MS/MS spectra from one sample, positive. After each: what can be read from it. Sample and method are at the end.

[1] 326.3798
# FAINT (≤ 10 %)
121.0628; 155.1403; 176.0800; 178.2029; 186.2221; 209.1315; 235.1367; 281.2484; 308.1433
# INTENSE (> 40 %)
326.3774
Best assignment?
Ion formula probably C22H48N+. This scan alone may not settle the call. Retention 295 s.

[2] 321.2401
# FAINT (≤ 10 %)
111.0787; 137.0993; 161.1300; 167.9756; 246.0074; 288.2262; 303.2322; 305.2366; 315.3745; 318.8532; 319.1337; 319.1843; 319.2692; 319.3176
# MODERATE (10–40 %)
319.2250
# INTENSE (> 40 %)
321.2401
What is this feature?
The ion is C18H34NaO3+. Another ion of the same compound would help confirm this. Retention 290 s.

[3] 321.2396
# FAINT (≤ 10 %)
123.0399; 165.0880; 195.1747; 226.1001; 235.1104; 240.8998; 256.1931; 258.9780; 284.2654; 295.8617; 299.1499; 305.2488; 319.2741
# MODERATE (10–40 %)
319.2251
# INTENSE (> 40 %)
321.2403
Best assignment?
The ion is C18H34NaO3+. Another ion of the same compound would help confirm this. Retention 287 s.

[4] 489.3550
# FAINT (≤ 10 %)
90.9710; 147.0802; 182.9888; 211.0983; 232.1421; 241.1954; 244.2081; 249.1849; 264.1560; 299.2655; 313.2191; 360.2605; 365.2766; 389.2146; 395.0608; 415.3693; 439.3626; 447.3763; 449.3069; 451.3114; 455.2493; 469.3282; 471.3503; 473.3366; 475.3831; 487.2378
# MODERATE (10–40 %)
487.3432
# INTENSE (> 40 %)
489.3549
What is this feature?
Ion formula probably C30H49O5+. This scan alone may not settle the call. Retention 303 s.

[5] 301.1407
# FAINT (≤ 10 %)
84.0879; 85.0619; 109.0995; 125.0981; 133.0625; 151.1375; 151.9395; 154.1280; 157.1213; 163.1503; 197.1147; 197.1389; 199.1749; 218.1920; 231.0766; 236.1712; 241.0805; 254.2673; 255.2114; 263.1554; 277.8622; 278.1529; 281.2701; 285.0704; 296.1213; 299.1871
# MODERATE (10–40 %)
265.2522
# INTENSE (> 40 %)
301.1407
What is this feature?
Ion formula probably C16H22NaO4+. This scan alone may not settle the call. Retention 281 s.

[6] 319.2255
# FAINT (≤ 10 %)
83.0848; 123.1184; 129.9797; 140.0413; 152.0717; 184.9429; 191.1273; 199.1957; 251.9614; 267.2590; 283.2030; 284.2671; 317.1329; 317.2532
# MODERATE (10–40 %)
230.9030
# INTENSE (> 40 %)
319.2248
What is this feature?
Ion formula probably C20H31O3+. This scan alone may not settle the call. Retention 283 s.

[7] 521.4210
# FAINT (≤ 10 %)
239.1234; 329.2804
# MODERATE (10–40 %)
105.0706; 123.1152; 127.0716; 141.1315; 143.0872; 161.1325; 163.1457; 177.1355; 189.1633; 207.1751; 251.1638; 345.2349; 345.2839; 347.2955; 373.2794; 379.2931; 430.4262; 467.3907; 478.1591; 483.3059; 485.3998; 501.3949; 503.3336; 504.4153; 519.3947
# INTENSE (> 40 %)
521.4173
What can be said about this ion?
Ion formula probably C32H57O5+. This scan alone may not settle the call. Retention 296 s.

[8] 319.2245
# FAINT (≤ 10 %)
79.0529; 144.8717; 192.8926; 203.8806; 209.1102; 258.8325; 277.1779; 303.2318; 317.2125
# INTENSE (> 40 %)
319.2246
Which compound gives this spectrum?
The ion is C18H32NaO3+. Another ion of the same compound would help confirm this. Retention 280 s.

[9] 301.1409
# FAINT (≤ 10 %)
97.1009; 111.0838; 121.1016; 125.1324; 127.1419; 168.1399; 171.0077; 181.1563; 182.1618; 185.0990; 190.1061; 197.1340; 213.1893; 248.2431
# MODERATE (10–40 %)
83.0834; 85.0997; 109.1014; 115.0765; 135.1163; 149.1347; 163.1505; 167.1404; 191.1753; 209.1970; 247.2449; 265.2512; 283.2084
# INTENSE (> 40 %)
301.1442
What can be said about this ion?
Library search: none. Formula: undetermined. Fragments with one fitting formula: 135.1163 C10H15+, 125.1324 C9H17+, 109.1014 C8H13+, 97.1009 C7H13+. Retention 283 s.

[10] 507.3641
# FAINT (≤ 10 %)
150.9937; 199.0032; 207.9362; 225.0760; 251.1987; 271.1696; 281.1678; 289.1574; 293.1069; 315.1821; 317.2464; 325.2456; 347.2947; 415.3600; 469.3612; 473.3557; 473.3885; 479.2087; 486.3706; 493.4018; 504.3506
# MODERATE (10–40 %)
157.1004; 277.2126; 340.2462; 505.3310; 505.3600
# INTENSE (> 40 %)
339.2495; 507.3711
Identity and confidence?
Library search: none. Formula: undetermined. Fragments with one fitting formula: 157.1004 C12H13+. Retention 303 s.

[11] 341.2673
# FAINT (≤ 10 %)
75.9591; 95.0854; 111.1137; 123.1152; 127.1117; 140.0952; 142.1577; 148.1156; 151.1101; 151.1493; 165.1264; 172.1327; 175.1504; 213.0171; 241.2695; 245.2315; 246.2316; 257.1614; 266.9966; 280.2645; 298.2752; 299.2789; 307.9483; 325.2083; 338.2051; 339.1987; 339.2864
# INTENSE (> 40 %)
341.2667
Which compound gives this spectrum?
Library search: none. Formula: undetermined. Fragments with one fitting formula: 127.1117 C8H15O+, 95.0854 C7H11+. Retention 295 s.

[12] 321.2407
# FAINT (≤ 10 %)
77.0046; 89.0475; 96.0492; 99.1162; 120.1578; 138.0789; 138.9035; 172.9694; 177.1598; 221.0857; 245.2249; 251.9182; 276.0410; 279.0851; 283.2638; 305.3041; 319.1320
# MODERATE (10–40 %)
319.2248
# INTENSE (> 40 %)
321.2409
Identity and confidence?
The ion is C20H33O3+. This scan alone may not settle the call. Retention 288 s.

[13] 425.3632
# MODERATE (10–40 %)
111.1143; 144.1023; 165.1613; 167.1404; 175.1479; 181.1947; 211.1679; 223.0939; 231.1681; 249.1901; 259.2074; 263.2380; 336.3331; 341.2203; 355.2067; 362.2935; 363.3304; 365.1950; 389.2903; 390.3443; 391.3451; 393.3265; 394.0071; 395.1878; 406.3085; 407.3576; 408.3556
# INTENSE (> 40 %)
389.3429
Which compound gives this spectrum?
The ion is C26H49O4+. This scan alone may not settle the call. Some main peaks are unassigned, so the spectrum may be mixed. Retention 302 s.

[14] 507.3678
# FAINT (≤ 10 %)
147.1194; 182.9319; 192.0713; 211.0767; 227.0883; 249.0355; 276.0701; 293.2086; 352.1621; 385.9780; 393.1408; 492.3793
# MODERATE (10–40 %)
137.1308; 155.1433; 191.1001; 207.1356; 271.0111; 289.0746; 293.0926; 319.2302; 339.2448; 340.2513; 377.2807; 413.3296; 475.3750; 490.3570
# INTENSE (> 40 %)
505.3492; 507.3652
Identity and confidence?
Ion formula probably C30H51O6+. Retention 298 s.

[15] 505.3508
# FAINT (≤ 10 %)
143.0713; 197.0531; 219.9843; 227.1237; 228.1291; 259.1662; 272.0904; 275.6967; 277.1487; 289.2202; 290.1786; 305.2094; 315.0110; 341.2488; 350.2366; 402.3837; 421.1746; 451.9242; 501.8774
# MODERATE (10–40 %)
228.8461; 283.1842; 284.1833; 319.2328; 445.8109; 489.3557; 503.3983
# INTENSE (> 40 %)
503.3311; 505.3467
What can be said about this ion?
Ion formula probably C28H50NaO6+. This scan alone may not settle the call. Retention 292 s.

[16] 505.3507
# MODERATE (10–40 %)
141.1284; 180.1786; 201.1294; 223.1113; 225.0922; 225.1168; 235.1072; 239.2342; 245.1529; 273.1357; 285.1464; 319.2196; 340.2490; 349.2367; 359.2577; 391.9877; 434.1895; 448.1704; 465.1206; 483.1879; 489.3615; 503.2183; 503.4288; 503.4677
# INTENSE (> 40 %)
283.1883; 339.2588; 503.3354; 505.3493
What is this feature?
Ion formula probably C28H50NaO6+. This scan alone may not settle the call. Retention 293 s.

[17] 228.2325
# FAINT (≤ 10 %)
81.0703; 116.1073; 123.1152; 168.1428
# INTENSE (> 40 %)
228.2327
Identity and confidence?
Ion formula probably C14H30NO+. Retention 284 s.

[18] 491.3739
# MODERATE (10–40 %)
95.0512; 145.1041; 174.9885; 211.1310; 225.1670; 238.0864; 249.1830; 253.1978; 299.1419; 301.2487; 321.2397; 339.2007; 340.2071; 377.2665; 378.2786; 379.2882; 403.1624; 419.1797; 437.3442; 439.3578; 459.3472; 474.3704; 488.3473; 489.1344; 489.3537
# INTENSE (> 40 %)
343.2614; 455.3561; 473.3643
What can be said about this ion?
Ion formula probably C30H51O5+. Retention 289 s.

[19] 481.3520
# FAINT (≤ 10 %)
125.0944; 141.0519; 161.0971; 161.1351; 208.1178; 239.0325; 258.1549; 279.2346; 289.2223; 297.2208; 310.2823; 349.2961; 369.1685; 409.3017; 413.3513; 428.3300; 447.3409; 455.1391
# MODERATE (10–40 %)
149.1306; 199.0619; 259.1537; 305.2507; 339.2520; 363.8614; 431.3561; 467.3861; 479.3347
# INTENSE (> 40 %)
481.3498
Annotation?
Ion formula probably C28H49O6+. Another ion of the same compound would help confirm this. Retention 296 s.

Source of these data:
Source: Homo sapiens
Acquired on: maXis
Preparation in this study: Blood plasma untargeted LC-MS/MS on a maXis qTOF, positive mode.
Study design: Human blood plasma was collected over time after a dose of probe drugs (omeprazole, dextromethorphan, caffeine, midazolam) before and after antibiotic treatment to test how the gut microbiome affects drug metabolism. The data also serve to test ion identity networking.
Sample: clinical group: after antibiotics; material: blood plasma; time: 480 min after dosing; treatment: probe drugs (omeprazole, dextromethorphan, caffeine, midazolam); method: LC-MS/MS positive mode maXis
Title: INN - Drug Metabolism Blood
Keywords: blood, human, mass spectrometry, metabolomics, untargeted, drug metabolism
